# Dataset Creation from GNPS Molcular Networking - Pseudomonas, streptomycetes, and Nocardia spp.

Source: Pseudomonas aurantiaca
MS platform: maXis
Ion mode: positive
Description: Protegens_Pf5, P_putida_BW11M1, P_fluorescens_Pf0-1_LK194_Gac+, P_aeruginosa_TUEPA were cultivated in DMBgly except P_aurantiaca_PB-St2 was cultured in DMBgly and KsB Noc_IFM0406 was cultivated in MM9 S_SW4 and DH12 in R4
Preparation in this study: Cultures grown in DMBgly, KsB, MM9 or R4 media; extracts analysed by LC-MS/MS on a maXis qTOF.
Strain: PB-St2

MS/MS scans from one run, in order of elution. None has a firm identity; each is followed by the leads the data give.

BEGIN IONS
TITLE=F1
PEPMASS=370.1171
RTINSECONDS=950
118.0653 6 C8H8N+
181.0762 6 C12H9N2+ (C10H7NO3 lost)
197.0713 9 C12H9N2O+ (C10H7NO2 lost)
209.0713 94 C13H9N2O+ (C9H7NO2 lost)
210.0746 14
225.0663 11 C13H9N2O2+ (C9H7NO lost)
235.0506 100
236.0538 17
253.0612 20 C14H9N2O3+ (C8H7N lost)
324.1136 34 C21H14N3O+ (CH2O2 lost)
325.1170 8
326.1284 4 C21H16N3O+ (CO2 lost)
END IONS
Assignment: Ion formula probably C22H16N3O3+. (p = 0.51)

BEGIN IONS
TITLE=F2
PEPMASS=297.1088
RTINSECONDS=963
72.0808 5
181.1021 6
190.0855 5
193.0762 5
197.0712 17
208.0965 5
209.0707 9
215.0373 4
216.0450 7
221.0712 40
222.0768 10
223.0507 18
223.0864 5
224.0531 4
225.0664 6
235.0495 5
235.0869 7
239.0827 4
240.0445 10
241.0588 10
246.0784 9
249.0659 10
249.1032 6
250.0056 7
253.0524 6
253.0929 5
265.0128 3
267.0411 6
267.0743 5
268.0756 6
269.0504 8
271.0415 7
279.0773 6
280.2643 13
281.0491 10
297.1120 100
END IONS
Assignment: Small ions: 72.0808 C4H10N+. Formula: undetermined. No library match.

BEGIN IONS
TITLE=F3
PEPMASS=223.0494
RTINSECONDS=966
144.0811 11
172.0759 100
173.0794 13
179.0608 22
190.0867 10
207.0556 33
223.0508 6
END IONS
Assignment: Composition C13H7N2O2+; not identified further. A better scan would help confirm this. Some main peaks are unassigned, so the spectrum may be mixed.

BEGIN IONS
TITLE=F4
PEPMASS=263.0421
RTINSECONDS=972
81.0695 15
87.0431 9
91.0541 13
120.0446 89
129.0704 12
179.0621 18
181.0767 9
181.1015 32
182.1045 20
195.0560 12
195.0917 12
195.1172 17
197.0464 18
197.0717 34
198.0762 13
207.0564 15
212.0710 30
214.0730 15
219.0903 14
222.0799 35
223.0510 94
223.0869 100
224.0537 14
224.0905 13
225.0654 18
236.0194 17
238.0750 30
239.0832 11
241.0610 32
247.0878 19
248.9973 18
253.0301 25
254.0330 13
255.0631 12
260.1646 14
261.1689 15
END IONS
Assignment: Reads as calcium adduct ion (CaC12H15O2S+). (p = 0.53)

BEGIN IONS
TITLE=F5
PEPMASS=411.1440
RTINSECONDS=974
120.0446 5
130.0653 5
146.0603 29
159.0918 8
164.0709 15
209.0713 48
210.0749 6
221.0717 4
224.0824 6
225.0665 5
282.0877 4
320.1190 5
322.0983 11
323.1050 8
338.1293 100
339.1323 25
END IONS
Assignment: Reads as calcium adduct ion (CaC17H27N2O7+). (p = 0.54)

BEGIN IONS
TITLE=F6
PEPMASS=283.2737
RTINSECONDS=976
58.0652 5 C3H8N+
72.0442 9 C3H6NO+
86.0601 5 C4H8NO+ (C13H27N lost)
100.0758 23 C5H10NO+ (C12H25N lost)
198.2220 49 C13H28N+ (C4H7NO lost)
199.2250 8
210.0788 8
212.2376 32 C14H30N+ (C3H5NO lost)
213.2418 4
215.0372 6
221.1079 11
223.0508 7
224.2377 13 C15H30N+ (C2H5NO lost)
225.0663 10
235.0873 5
238.0741 30
249.1028 7
250.0066 15
251.0105 5
252.0039 21
252.0899 4
253.0980 10
254.2484 100 C16H32NO+ (CH3N lost)
255.2521 18
267.1133 10
283.2753 6 C17H35N2O+ (precursor)
END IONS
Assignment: C17H35N2O+; most likely C17H34N2O as [M+H]+. No structure assigned. A better scan would help confirm this. (p = 0.76)

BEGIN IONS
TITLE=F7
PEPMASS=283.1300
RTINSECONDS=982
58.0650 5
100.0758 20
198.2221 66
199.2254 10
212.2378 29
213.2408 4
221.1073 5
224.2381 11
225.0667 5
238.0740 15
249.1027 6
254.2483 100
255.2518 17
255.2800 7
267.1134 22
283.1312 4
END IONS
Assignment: Mass differences fit C2H7N to 238.0740. Small ions: 58.0650 C3H8N+. Formula: undetermined. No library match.

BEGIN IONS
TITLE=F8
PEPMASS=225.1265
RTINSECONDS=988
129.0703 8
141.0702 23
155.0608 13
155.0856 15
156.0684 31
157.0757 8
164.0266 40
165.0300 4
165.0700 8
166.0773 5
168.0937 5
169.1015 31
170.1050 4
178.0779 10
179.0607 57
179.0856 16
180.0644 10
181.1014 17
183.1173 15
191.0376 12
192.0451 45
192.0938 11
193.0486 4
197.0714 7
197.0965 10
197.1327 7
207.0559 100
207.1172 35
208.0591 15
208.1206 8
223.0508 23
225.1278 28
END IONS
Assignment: Composition C16H17O+; not identified further. Another ion of the same compound would help confirm this. Some main peaks are unassigned, so the spectrum may be mixed.
